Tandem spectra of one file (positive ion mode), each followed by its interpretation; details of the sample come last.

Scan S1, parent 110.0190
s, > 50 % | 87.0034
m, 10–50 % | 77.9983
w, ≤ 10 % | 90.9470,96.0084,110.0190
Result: Likely magnesium adduct ion: MgC2H4N3O+. This scan alone may not settle the call. It comes off at 5.2 min.

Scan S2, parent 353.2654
s, > 50 % | 336.3231
m, 10–50 % | 81.0694 [C6H9+],83.0850 [C6H11+],93.0691 [C7H9+],95.0847 [C7H11+],107.0847 [C8H11+],109.1002 [C8H13+],121.1001 [C9H13+],135.1157 [C10H15+],153.1261 [C10H17O+],279.2293 [C18H31O2+ (C3H6O2 lost)],353.2658 [precursor]
w, ≤ 10 % | 123.1157 [C9H15+],261.2185 [C18H29O+ (C3H8O3 lost)]
Result: Composition C21H37O4+; not identified further. It comes off at 5.2 min.

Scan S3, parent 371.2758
s, > 50 % | 95.0847 [C7H11+],153.1261 [C10H17O+],154.0764 [C12H10+•],279.2292 [C18H31O2+ (C3H8O3 lost)],353.2660 [C21H37O4+ (H2O lost)]
m, 10–50 % | 81.0694 [C6H9+],83.0850 [C6H11+],93.0691 [C7H9+],107.0846 [C8H11+],109.1002 [C8H13+],121.1001 [C9H13+],123.1158 [C9H15+],135.1156 [C10H15+],261.2186 [C18H29O+ (C3H10O4 lost)]
Result: Likely the lipid MG 18:2;O (C21H38O5, [M+H]+). It comes off at 5.2 min.

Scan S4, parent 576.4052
s, > 50 % | 113.0587 [C6H9O2+],291.1563 [C17H23O4+]
m, 10–50 % | 89.0590 [C4H9O2+],133.0848 [C6H13O3+],135.0796 [C9H11O+],277.2142 [C18H29O2+],309.1655
w, ≤ 10 % | 121.0635 [C8H9O+],143.0689 [C7H11O3+],161.0947 [C11H13O+],165.0894 [C10H13O2+],177.1104 [C8H17O4+],233.1876 [C16H25O+],559.3798 [C30H55O9+ (NH3 lost)]
Result: [M+NH4]+ of C30H54O9; a weak lead is Anapoe-X-114, CC(C)(C)CC(C)(C)c1ccc(OCCOCCOCCOCCOCCOCCOCCOCCO)cc1 or something close to it. It comes off at 5.2 min.
Possible structures for C30H54O9 [M+NH4]+ (probability): Anapoe-X-114, CC(C)(C)CC(C)(C)c1ccc(OCCOCCOCCOCCOCCOCCOCCOCCO)cc1: 0.32; CCCCCCCCc1ccccc1OCCOCCOCCOCCOCCOCCOCCOCCO: 0.07; CCCCCCCCc1ccc(OCCOCCOCCOCCOCCOCCOCCOCCO)cc1: 0.03; something else: 0.58

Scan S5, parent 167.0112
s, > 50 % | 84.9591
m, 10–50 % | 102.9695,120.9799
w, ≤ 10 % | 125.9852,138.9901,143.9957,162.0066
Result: Reads as inorganic or metal-containing ion. It comes off at 5.3 min.

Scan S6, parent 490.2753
s, > 50 % | 192.1003 [C11H14NO2+],490.2759 [precursor]
m, 10–50 % | 99.0432 [C5H7O2+],113.0587 [C6H9O2+],123.1158 [C9H15+],151.1105 [C10H15O+],164.0693 [C9H10NO2+],221.1519 [C14H21O2+],462.2448 [C25H36NO7+ (C2H4 lost)]
w, ≤ 10 % | 114.0621,143.0691 [C7H11O3+],209.1518 [C13H21O2+],267.1568 [C15H23O4+],311.1823
Result: Best ion formula, uncertain: C27H40NO7+. It comes off at 5.3 min.

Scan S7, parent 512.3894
s, > 50 % | 312.2865 [C19H38NO2+],512.3900 [precursor]
m, 10–50 % | 102.0905 [C5H12NO+],123.1157 [C9H15+],255.2295 [C16H31O2+]
w, ≤ 10 % | 81.0693 [C6H9+],84.0801 [C5H10N+],85.1005,89.0590,95.0846,133.0847,272.2559,338.3025 [C21H40NO2+ (C8H14O4 lost)],394.3640
Result: Likely formula C29H53NO6 ([M+H]+, ion C29H54NO6+). It comes off at 5.3 min.
Possible structures for C29H53NO6 [M+H]+ (probability): CCCCCCCCCCCCCC(=O)OCCN1C(C)(C)CC(OC(=O)CCC(=O)O)CC1(C)C (in silico): 0.17; something else: 0.83

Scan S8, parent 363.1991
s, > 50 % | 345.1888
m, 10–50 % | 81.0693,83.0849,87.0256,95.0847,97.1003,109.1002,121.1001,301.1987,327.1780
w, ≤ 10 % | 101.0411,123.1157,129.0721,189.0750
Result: Precursor loses H2O to 345.1888, 2 H2O to 327.1780. Low-mass fragments fit 123.1157 C9H15+, 121.1001 C9H13+, 109.1002 C8H13+, 97.1003 C7H13+, 95.0847 C7H11+, 83.0849 C6H11+, 81.0693 C6H9+. Tentative formulas, best first: C18H35O3S2+, score 0.09. It comes off at 5.4 min.

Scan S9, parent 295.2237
s, > 50 % | 277.2135 [C18H29O2+ (H2O lost)]
m, 10–50 % | 79.0537 [C6H7+],81.0329 [C5H5O+],81.0693 [C6H9+],93.0691 [C7H9+],95.0483 [C6H7O+],95.0847 [C7H11+],105.0690 [C8H9+ (C10H22O3 lost)],107.0846 [C8H11+ (C10H20O3 lost)],133.0999 [C10H13+ (C8H18O3 lost)],135.1155 [C10H15+ (C8H16O3 lost)],147.1155 [C11H15+ (C7H16O3 lost)],151.1104 [C10H15O+ (C8H16O2 lost)],161.1311 [C12H17+ (C6H14O3 lost)]
Result: A weak lead: FA 18:3;O, C18H30O3, [M+H]+. It comes off at 5.4 min.

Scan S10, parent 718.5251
s, > 50 % | 89.0590 [C4H9O2+],133.0848 [C6H13O3+]
m, 10–50 % | 85.1006 [C6H13+],87.0435 [C4H7O2+],113.0587 [C6H9O2+],117.0902 [C6H13O2+],177.1107 [C8H17O4+],184.0721 [C9H12O4+•]
w, ≤ 10 % | 97.1004 [C7H13+],227.1258 [C12H19O4+],233.8100,534.6104
Result: [M+NH4]+ of C35H72O13; a weak lead is CCCCCCCCCCCOCCOCCOCCOCCOCCOCCOCCOCCOCCOCCOCCOCCO or something close to it. Class: Organooxygen compounds. It comes off at 5.4 min.
Possible structures for C35H72O13 [M+NH4]+ (probability): CCCCCCCCCCCOCCOCCOCCOCCOCCOCCOCCOCCOCCOCCOCCOCCO: 0.64; something else: 0.36

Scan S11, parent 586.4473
s, > 50 % | 89.0590 [C4H9O2+],133.0848 [C6H13O3+]
m, 10–50 % | 85.1006 [C6H13+],177.1106 [C8H17O4+]
w, ≤ 10 % | 87.0434 [C4H7O2+],97.1004,99.1159,117.0900 [C6H13O2+],155.1778,243.2298 [C15H31O2+],287.2554 [C17H35O3+],415.2499,569.4212 [C29H61O10+ (NH3 lost)],586.4481 [precursor]
Result: [M+NH4]+ of C29H60O10; a weak lead is CCCCCCCCCCCOCCOCCOCCOCCOCCOCCOCCOCCOCCO or something close to it. It comes off at 5.4 min.
Possible structures for C29H60O10 [M+NH4]+ (probability): CCCCCCCCCCCOCCOCCOCCOCCOCCOCCOCCOCCOCCO: 0.61; something else: 0.39

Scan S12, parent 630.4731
s, > 50 % | 89.0590 [C4H9O2+],133.0848 [C6H13O3+]
m, 10–50 % | 85.1006 [C6H13+],177.1107 [C8H17O4+]
w, ≤ 10 % | 87.0434 [C4H7O2+],97.1006,99.1161,117.0901 [C6H13O2+],131.0691,243.2295 [C15H31O2+],287.2549 [C17H35O3+],459.2756,613.4485 [C31H65O11+ (NH3 lost)],630.4728 [precursor]
Result: [M+NH4]+ of C31H64O11; a weak lead is CCCCCCCCCCCOCCOCCOCCOCCOCCOCCOCCOCCOCCOCCO or something close to it. Class: Organooxygen compounds. It comes off at 5.4 min.
Possible structures for C31H64O11 [M+NH4]+ (probability): CCCCCCCCCCCOCCOCCOCCOCCOCCOCCOCCOCCOCCOCCO: 0.58; something else: 0.42

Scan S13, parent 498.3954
s, > 50 % | 89.0590 [C4H9O2+],133.0848 [C6H13O3+]
m, 10–50 % | 85.1006 [C6H13+],177.1107 [C8H17O4+],327.1985 [C14H31O8+ (C11H25N lost)],481.3697 [C25H53O8+ (NH3 lost)]
w, ≤ 10 % | 87.0434,97.1004 [C7H13+],99.1159,117.0900 [C6H13O2+],155.1780,221.1367,243.2298 [C15H31O2+],287.2554
Result: [M+NH4]+ of C25H52O8; a weak lead is CCCCCCCCCCCOCCOCCOCCOCCOCCOCCOCCO or something close to it. It comes off at 5.4 min.
Possible structures for C25H52O8 [M+NH4]+ (probability): CCCCCCCCCCCOCCOCCOCCOCCOCCOCCOCCO: 0.56; something else: 0.44

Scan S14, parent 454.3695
s, > 50 % | 89.0590 [C4H9O2+],133.0848 [C6H13O3+]
m, 10–50 % | 85.1006 [C6H13+],177.1107 [C8H17O4+],283.1725 [C12H27O7+ (C11H25N lost)],437.3435 [C23H49O7+ (NH3 lost)]
w, ≤ 10 % | 87.0434,97.1004,99.1160,107.0694,117.0900,239.1469,243.2298 [C15H31O2+],287.2555
Result: [M+NH4]+ of C23H48O7; a weak lead is CCCCCCCCCCCOCCOCCOCCOCCOCCOCCO or something close to it. It comes off at 5.4 min.
Possible structures for C23H48O7 [M+NH4]+ (probability): CCCCCCCCCCCOCCOCCOCCOCCOCCOCCO: 0.66; something else: 0.34

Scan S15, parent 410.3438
s, > 50 % | 89.0590,133.0848
m, 10–50 % | 85.1006 [C6H13+],177.1107,239.1470 [C10H23O6+ (C11H25N lost)],393.3179 [C21H45O6+ (NH3 lost)]
w, ≤ 10 % | 97.1005,99.1160,107.0694,151.0952 [C6H15O4+],155.1781,195.1209,243.2298,287.2555
Result: [M+NH4]+ of C21H44O6; a weak lead is 2-[2-[2-[2-(2-undecoxyethoxy)ethoxy]ethoxy]ethoxy]ethanol, CCCCCCCCCCCOCCOCCOCCOCCOCCO or something close to it. It comes off at 5.4 min.
Possible structures for C21H44O6 [M+NH4]+ (probability): 2-[2-[2-[2-(2-undecoxyethoxy)ethoxy]ethoxy]ethoxy]ethanol, CCCCCCCCCCCOCCOCCOCCOCCOCCO: 0.66; CC(C)CCCCCCCCOCCOCCOCCOCCOCCO: 0.05; something else: 0.29

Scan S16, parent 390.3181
s, > 50 % | 355.2816 [C21H39O4+ (H2O + NH3 lost)]
m, 10–50 % | 81.0694 [C6H9+],83.0850 [C6H11+],95.0848 [C7H11+],97.1003 [C7H13+],109.1004 [C8H13+],126.0209,155.1418 [C10H19O+],245.2243 [C18H29+ (C3H15NO5 lost)],263.2349 [C18H31O+ (C3H13NO4 lost)],299.2554 [C18H35O3+ (C3H9NO2 lost)]
w, ≤ 10 % | 111.1158 [C8H15+],123.1157 [C9H15+],137.1313 [C10H17+]
Result: Likely the lipid MG 18:1;O (C21H40O5, [M+NH4]+). It comes off at 5.5 min.

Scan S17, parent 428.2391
s, > 50 % | 143.0691 [C7H11O3+],192.1002 [C11H14NO2+],325.3266
m, 10–50 % | 98.0705,119.0845 [C9H11+],135.0792 [C9H11O+],175.1104 [C12H15O+],205.1568 [C14H21O+],263.1251 [C15H19O4+ (C10H15NO lost)],309.2758,324.3230,428.2397 [precursor]
w, ≤ 10 % | 95.0484 [C6H7O+],133.0634 [C9H9O+]
Result: Likely formula C25H33NO5 ([M+H]+, ion C25H34NO5+). It comes off at 5.5 min.

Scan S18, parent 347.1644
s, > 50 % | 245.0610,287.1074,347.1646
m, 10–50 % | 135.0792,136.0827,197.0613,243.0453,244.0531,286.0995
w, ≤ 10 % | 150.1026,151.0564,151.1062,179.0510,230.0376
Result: Low-mass fragments fit 151.1062 C5H15N2O3+, 135.0792 C9H11O+. Tentative formulas, best first: C20H27O3S+, score 0.38; C14H28NaO8+, score 0.10. It comes off at 5.6 min.

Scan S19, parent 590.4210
s, > 50 % | 89.0591,133.0848
m, 10–50 % | 85.1006 [C6H13+],87.0434 [C4H7O2+],113.0588 [C6H9O2+],121.0638 [C8H9O+],165.0896 [C10H13O2+],177.1107,247.2035 [C17H27O+],291.2290 [C19H31O2+],573.3948 [C31H57O9+ (NH3 lost)]
w, ≤ 10 % | 147.0790 [C10H11O+],209.1154 [C12H17O3+],447.2552 [C22H39O9+ (C9H21N lost)]
Result: [M+NH4]+ of C31H56O9; a weak lead is CCCCCCCCCc1ccc(OCCOCCOCCOCCOCCOCCOCCOCCO)cc1 or something close to it. It comes off at 5.6 min.
Possible structures for C31H56O9 [M+NH4]+ (probability): CCCCCCCCCc1ccc(OCCOCCOCCOCCOCCOCCOCCOCCO)cc1: 0.30; CCCCCCC(C)(C)c1ccc(OCCOCCOCCOCCOCCOCCOCCOCCO)cc1: 0.20; something else: 0.50

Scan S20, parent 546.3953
s, > 50 % | 89.0590,133.0848
m, 10–50 % | 85.1006 [C6H13+],113.0589 [C6H9O2+],121.0637 [C8H9O+],147.0797 [C10H11O+],149.0950 [C10H13O+],165.0896 [C10H13O2+],177.1105,209.1158 [C12H17O3+],247.2039 [C17H27O+],291.2290 [C19H31O2+],403.2289 [C20H35O8+ (C9H21N lost)],529.3694 [C29H53O8+ (NH3 lost)]
Result: [M+NH4]+ of C29H52O8; a weak lead is CCCCCCCCCc1ccc(OCCOCCOCCOCCOCCOCCOCCO)cc1 or something close to it. Class: Benzene and substituted derivatives. It comes off at 5.6 min.
Possible structures for C29H52O8 [M+NH4]+ (probability): CCCCCCCCCc1ccc(OCCOCCOCCOCCOCCOCCOCCO)cc1: 0.22; CCCCCCC(C)(C)c1ccc(OCCOCCOCCOCCOCCOCCOCCO)cc1: 0.18; something else: 0.60

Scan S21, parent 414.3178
s, > 50 % | 133.0636 [C9H9O+]
m, 10–50 % | 89.0590,97.0640 [C6H9O+],119.0846 [C9H11+],121.0638 [C8H9O+],247.1307,271.1516 [C14H23O5+ (C9H21N lost)]
w, ≤ 10 % | 79.0539,85.1006 [C6H13+],133.0844,165.0897 [C10H13O2+],209.1155,291.2288,397.2921
Result: Likely formula C23H40O5 ([M+NH4]+, ion C23H44NO5+). Class: Phenol ethers. It comes off at 5.6 min.
Possible structures for C23H40O5 [M+NH4]+ (probability): nonoxynol 4, CCCCCCCCCc1ccc(OCCOCCOCCOCCO)cc1: 0.28; CCCCCCC(C)(C)c1ccc(OCCOCCOCCOCCO)cc1: 0.24; something else: 0.48

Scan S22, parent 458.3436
s, > 50 % | 89.0591,121.0638 [C8H9O+],133.0848,165.0896 [C10H13O2+],315.1774 [C16H27O6+ (C9H21N lost)]
m, 10–50 % | 85.1007 [C6H13+],93.0692 [C7H9+],119.0846 [C9H11+],147.0794 [C10H11O+],149.0947 [C10H13O+],209.1157 [C12H17O3+],247.2032 [C17H27O+],291.2289,441.3181 [C25H45O6+ (NH3 lost)]
Result: [M+NH4]+ of C25H44O6; a weak lead is CCCCCCCCCc1ccc(OCCOCCOCCOCCOCCO)cc1 or something close to it. It comes off at 5.6 min.
Possible structures for C25H44O6 [M+NH4]+ (probability): CCCCCCC(C)(C)c1ccc(OCCOCCOCCOCCOCCO)cc1: 0.28; CCCCCCCCCc1ccc(OCCOCCOCCOCCOCCO)cc1: 0.14; something else: 0.58

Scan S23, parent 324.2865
s, > 50 % | 81.0695 [C6H9+],95.0847 [C7H11+],324.2870 [precursor]
m, 10–50 % | 83.0851 [C6H11+],97.1004 [C7H13+],107.0845 [C8H11+],109.1001 [C8H13+],121.1003 [C9H13+],135.1154 [C10H15+ (C10H23NO2 lost)],149.1312 [C11H17+ (C9H21NO2 lost)],247.2398 [C18H31+ (C2H7NO2 lost)],265.2501 [C18H33O+ (C2H5NO lost)],306.2763 [C20H36NO+ (H2O lost)],307.2604 [C20H35O2+ (NH3 lost)]
Result: Likely formula C20H37NO2 ([M+H]+, ion C20H38NO2+). It comes off at 5.7 min.

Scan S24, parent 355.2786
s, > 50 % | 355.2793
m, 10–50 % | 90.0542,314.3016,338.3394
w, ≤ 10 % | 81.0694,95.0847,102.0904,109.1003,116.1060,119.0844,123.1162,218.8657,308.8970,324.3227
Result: Composition C19H40NaO4+; not identified further. This ion alone may not settle the call. It comes off at 5.7 min.

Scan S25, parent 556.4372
s, > 50 % | 89.0590 [C4H9O2+],133.0848 [C6H13O3+]
m, 10–50 % | 85.1006 [C6H13+],177.1108 [C8H17O4+]
w, ≤ 10 % | 87.0434 [C4H7O2+],97.1004 [C7H13+],111.1160,113.0587 [C6H9O2+],117.0901 [C6H13O2+],221.1364,257.2452 [C16H33O2+],301.2715 [C18H37O3+],371.2255 [C16H35O9+ (C12H27N lost)],539.4114 [C28H59O9+ (NH3 lost)]
Result: [M+NH4]+ of C28H58O9; a weak lead is Octaethylene glycol monododecyl ether, CCCCCCCCCCCCOCCOCCOCCOCCOCCOCCOCCOCCO or something close to it. It comes off at 5.7 min.
Possible structures for C28H58O9 [M+NH4]+ (probability): Octaethylene glycol monododecyl ether, CCCCCCCCCCCCOCCOCCOCCOCCOCCOCCOCCOCCO: 0.58; something else: 0.42

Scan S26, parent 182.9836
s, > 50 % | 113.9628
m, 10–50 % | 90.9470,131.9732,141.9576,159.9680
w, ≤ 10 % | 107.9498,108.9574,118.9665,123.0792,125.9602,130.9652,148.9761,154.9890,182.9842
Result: Reads as inorganic or metal-containing ion. It comes off at 5.8 min.

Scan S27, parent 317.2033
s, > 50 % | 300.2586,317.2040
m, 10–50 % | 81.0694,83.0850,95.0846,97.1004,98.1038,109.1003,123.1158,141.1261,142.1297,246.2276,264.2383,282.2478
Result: Low-mass fragments fit 123.1158 C9H15+, 109.1003 C8H13+, 97.1004 C7H13+, 95.0846 C7H11+, 83.0850 C6H11+, 81.0694 C6H9+. It comes off at 5.8 min.

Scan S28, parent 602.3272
s, > 50 % | 113.0588 [C6H9O2+],201.1105 [C10H17O4+]
m, 10–50 % | 83.0850 [C6H11+],111.0797 [C7H11O+],129.0898 [C7H13O2+],161.0949 [C11H13O+],173.1159 [C9H17O3+],495.2698 [C30H39O6+ (C3H9NO3 lost)],567.2927 [C33H43O8+ (H2O + NH3 lost)]
w, ≤ 10 % | 155.1055 [C9H15O2+],175.0956,179.1053,233.1155 [C14H17O3+],247.1295
Result: Best ion formula, uncertain: C33H48NO9+. It comes off at 5.8 min.

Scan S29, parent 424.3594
s, > 50 % | 89.0590,133.0848
m, 10–50 % | 85.1006 [C6H13+],177.1107,239.1470 [C10H23O6+ (C12H27N lost)],407.3335 [C22H47O6+ (NH3 lost)]
w, ≤ 10 % | 97.1005,107.0695,111.1160,117.0901,151.0952 [C6H15O4+],195.1210,257.2453,355.2135
Result: [M+NH4]+ of C22H46O6; probably Laureth-5, CCCCCCCCCCCCOCCOCCOCCOCCOCCO or a near isomer. It comes off at 5.8 min.
Possible structures for C22H46O6 [M+NH4]+ (probability): Laureth-5, CCCCCCCCCCCCOCCOCCOCCOCCOCCO: 0.82; something else: 0.18

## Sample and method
Sample origin: Homo sapiens
Mass spectrometer: Q Exactive
Preparation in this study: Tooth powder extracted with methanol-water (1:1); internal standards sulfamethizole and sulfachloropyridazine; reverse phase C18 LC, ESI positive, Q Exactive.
Clinical group: no disease reported
Method: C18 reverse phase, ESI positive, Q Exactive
Extract: methanol-water (1:1)
Material: tooth powder
Study: phase2 1000 teeth
Keywords: Teeth, Stains
